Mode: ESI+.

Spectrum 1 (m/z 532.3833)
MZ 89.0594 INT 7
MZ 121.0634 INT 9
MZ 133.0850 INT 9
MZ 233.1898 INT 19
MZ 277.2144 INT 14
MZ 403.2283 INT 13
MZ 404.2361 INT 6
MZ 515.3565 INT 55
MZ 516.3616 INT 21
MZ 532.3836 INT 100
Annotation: [M+NH4]+ of C28H50O8, probably CC(C)(C)CC(C)(C)c1ccc(OCCOCCOCCOCCOCCOCCOCCO)cc1. (p = 0.75). Elutes at 620 s.
Chance of each structure for C28H50O8 [M+NH4]+: CC(C)(C)CC(C)(C)c1ccc(OCCOCCOCCOCCOCCOCCOCCO)cc1 75%; CCCCCC(C)(C)c1ccc(OCCOCCOCCOCCOCCOCCOCCO)cc1 4%; other 21%
Annotated peaks: m/z 121.0634 C8H9O+; m/z 233.1898 C16H25O+ (piece *CCOc1ccc(C(C)(C)CC(C)(C)C)cc1); m/z 277.2144 C18H29O2+ (piece *CCOCCOc1ccc(C(C)(C)CC(C)(C)C)cc1); m/z 403.2283 C20H35O8+ (piece *c1ccc(OCCOCCOCCOCCOCCOCCOCCO)cc1); m/z 515.3565 C28H51O8+ (NH3 lost); m/z 532.3836 C28H54NO8+ precursor

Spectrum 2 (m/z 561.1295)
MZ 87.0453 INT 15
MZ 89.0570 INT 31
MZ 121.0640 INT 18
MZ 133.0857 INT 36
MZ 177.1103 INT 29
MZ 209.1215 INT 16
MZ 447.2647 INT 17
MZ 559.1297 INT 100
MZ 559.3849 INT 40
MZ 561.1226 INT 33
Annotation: Small ions: 87.0453 C4H7O2+. Elutes at 619 s.

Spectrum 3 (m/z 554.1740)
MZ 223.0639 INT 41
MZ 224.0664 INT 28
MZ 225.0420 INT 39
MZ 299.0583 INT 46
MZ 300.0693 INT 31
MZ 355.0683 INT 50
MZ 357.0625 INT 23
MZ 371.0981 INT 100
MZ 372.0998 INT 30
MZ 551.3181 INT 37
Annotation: [M+Na]+ of C26H30FN3O6S; probably Aseripide, CC(C(=O)O)c1cccc(NC(=O)NCC(=O)N2C(C(=O)OC(C)(C)C)CSC2c2ccccc2F)c1 or a near isomer. (p = 0.75). Elutes at 619 s.
Chance of each structure for C26H30FN3O6S [M+Na]+: Aseripide, CC(C(=O)O)c1cccc(NC(=O)NCC(=O)N2C(C(=O)OC(C)(C)C)CSC2c2ccccc2F)c1 75%; other 25%

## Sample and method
Source: Citrus sinensis
Mass spectrometer: maXis 4G
Material: leaf
Extract: ethanol (100%)
Study: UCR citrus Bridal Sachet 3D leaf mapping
Keywords: citrus, orange, HLB, greening, leaf
